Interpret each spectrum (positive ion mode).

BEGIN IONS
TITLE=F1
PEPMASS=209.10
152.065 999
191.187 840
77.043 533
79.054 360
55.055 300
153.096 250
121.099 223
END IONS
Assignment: Reads as inorganic or metal-containing ion. A better scan would help confirm this. Estimated probability 0.78. It comes off at 828 s.

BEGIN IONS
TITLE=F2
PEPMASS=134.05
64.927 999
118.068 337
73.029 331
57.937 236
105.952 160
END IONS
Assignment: Reads as inorganic or metal-containing ion. A better scan would help confirm this. Estimated probability 0.78. It comes off at 827 s.

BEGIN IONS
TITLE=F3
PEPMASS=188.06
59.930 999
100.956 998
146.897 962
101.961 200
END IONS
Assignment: Reads as inorganic or metal-containing ion. A better scan would help confirm this. Estimated probability 0.78. It comes off at 829 s.

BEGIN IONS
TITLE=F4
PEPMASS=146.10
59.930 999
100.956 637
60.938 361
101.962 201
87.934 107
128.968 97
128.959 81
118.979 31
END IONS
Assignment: Reads as inorganic or metal-containing ion. Estimated probability 0.80. It comes off at 830 s.

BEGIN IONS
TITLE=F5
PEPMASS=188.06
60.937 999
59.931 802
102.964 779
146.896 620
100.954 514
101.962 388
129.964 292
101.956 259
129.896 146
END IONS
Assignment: Reads as inorganic or metal-containing ion. Estimated probability 0.80. It comes off at 827 s.

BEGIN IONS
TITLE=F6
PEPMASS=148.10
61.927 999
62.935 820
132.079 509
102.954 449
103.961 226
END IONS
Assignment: Reads as inorganic or metal-containing ion. A better scan would help confirm this. Estimated probability 0.78. It comes off at 827 s.

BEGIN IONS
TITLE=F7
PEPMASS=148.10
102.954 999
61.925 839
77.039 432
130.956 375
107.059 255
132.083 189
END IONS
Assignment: Reads as inorganic or metal-containing ion. Estimated probability 0.80. It comes off at 830 s.

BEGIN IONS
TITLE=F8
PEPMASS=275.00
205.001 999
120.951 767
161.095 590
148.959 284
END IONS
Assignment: Reads as inorganic or metal-containing ion. A better scan would help confirm this. Estimated probability 0.78. It comes off at 829 s.

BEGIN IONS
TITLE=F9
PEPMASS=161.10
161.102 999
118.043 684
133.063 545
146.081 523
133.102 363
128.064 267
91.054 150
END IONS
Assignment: No formula scored well. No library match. It comes off at 830 s.

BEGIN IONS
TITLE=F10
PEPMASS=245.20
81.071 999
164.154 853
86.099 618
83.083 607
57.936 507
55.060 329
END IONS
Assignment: Reads as inorganic or metal-containing ion. A better scan would help confirm this. Estimated probability 0.78. It comes off at 828 s.

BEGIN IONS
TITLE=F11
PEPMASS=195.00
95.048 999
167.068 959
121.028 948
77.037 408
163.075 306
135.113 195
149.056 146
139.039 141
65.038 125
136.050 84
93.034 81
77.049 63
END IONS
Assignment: No formula scored well. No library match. It comes off at 828 s.

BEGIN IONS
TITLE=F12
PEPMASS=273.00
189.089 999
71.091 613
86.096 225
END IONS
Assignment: Reads as inorganic or metal-containing ion. A better scan would help confirm this. Estimated probability 0.78. It comes off at 829 s.

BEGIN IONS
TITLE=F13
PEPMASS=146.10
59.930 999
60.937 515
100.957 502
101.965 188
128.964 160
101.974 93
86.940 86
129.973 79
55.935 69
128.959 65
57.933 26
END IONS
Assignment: Reads as inorganic or metal-containing ion. Estimated probability 0.80. It comes off at 827 s.

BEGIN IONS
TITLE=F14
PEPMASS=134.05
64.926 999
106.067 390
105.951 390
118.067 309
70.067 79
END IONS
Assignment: Reads as inorganic or metal-containing ion. A better scan would help confirm this. Estimated probability 0.78. It comes off at 830 s.

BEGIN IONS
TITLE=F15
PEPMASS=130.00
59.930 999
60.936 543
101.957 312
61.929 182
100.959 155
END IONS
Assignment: Reads as inorganic or metal-containing ion. Estimated probability 0.80. It comes off at 828 s.

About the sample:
Sample origin: Mus musculus
MS platform: ABI Sciex 5600 TripleTOF
Preparation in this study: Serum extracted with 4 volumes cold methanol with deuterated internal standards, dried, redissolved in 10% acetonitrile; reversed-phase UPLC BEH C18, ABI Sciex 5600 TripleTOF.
Run details: treatment: none (chow diet); material: serum; genotype: Ahr heterozygous (Ahr+/-); chromatography: Reversed phase; ACQUITY UPLC BEH C18 (100 x 2.1mm,1.7um)
Title: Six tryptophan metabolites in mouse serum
